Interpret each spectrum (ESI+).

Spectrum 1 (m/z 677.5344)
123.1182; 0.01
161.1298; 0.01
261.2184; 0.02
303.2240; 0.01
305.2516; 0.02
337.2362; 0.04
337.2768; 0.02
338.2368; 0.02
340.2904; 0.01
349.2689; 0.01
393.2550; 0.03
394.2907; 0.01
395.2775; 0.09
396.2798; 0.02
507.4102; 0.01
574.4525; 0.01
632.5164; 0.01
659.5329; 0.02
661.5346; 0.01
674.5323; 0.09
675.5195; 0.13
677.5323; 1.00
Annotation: Tentative composition C39H74NaO7+. A better scan would help confirm this. RT 10.8 min.

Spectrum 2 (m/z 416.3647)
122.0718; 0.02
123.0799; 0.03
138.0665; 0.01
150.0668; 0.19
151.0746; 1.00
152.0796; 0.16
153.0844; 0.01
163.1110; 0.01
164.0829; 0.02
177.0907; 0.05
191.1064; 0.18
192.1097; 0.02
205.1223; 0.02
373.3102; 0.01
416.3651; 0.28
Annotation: Ranked ion formulas (unconfirmed): C24H51NO2P+ (82% of fragment height). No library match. RT 10.9 min.

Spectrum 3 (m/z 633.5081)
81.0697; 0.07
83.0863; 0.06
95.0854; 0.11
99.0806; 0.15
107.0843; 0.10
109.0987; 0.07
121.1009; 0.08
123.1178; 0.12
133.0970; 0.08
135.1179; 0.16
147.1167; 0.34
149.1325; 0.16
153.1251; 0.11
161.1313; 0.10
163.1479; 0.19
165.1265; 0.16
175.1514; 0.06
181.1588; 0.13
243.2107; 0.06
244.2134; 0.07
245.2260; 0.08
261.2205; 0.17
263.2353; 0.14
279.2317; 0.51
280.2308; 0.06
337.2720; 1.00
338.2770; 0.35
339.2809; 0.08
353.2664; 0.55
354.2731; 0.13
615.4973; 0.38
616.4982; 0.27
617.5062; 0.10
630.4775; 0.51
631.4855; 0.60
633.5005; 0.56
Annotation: By mass alone: 165.1265 C11H17O+, 163.1479 C12H19+, 161.1313 C12H17+, 149.1325 C11H17+, 147.1167 C11H15+, 121.1009 C9H13+, 99.0806 C6H11O+, 95.0854 C7H11+. No confident formula. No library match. RT 10.8 min.

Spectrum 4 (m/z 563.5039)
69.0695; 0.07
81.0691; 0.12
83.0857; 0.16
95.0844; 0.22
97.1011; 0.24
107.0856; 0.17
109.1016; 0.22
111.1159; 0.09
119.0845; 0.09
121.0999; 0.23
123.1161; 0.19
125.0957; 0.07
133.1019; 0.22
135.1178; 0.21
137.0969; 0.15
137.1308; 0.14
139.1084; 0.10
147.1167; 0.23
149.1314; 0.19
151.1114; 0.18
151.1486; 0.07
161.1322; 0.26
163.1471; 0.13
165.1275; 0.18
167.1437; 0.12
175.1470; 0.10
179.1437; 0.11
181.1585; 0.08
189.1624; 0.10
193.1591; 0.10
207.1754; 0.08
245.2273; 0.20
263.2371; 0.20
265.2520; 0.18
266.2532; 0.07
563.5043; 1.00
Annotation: Assigned ions: 161.1322 C12H17+, 97.1011 C7H13+. Tentative composition C36H67O4+. Confidence 0.86. RT 10.9 min.

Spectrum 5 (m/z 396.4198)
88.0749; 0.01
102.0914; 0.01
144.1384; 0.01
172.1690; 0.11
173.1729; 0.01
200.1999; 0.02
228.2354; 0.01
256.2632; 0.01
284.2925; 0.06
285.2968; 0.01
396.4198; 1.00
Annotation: [M+H]+ of C26H53NO; a weak lead is N-octyloctadecanamide, CCCCCCCCCCCCCCCCCC(=O)NCCCCCCCC or something close to it. Likely class: Fatty Acyls. Confidence 0.52. RT 10.9 min.
Ranked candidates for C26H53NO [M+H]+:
  N-octyloctadecanamide, CCCCCCCCCCCCCCCCCC(=O)NCCCCCCCC, p=13%
  N-hexadecyldecanamide, CCCCCCCCCCCCCCCCNC(=O)CCCCCCCCC, p=12%
  16-methyl-N-octylheptadecanamide, CCCCCCCCNC(=O)CCCCCCCCCCCCCCC(C)C, p=7%
  N,N-dioctyldecanamide, CCCCCCCCCC(=O)N(CCCCCCCC)CCCCCCCC, p=4%
  not listed, p=64%

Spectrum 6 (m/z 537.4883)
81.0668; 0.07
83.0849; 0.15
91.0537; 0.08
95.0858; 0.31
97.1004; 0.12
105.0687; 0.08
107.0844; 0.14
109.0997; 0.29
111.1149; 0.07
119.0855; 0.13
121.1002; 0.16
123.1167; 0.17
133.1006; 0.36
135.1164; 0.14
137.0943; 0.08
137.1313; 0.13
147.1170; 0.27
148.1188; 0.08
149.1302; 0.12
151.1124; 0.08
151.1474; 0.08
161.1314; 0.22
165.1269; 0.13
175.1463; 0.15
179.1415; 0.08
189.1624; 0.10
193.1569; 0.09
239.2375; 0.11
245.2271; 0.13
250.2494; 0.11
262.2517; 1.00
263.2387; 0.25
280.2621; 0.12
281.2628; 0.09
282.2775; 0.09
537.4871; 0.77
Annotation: By mass alone: 165.1269 C11H17O+, 161.1314 C12H17+, 135.1164 C10H15+, 133.1006 C10H13+, 123.1167 C9H15+, 121.1002 C9H13+, 119.0855 C9H11+, 83.0849 C6H11+. No confident formula. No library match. RT 11.0 min.

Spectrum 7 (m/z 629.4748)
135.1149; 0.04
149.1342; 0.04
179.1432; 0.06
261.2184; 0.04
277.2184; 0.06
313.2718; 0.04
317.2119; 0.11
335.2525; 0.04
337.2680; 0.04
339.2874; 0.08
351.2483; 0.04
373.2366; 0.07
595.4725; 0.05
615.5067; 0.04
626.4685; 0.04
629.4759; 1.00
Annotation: Ion formula C37H66NaO6+; adduct and structure open. A better scan would help confirm this. RT 10.9 min.

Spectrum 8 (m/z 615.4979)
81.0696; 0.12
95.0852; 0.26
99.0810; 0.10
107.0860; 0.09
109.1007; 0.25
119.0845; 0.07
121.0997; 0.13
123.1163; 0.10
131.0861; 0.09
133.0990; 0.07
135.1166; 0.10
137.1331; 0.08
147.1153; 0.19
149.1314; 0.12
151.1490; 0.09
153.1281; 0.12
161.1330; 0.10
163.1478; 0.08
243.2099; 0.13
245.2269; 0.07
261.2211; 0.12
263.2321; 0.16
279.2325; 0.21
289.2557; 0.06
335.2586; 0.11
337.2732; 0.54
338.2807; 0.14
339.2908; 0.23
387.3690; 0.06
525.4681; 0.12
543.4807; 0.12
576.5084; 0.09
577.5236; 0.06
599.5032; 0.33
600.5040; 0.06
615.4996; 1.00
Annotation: By mass alone: 163.1478 C12H19+, 149.1314 C11H17+, 135.1166 C10H15+, 123.1163 C9H15+, 119.0845 C9H11+, 109.1007 C8H13+, 95.0852 C7H11+, 81.0696 C6H9+. No confident formula. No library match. RT 10.8 min.

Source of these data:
Source given for the study: food metagenome
MS platform: maXis
Extract: ethanol-water (19:1)
Material: Chocolate_sweet_or_dark_with_almonds
Setting: solid material, frozen
Method: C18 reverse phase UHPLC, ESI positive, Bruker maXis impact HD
Title: GFOP - Food - Beverage - Data set 1
Keywords: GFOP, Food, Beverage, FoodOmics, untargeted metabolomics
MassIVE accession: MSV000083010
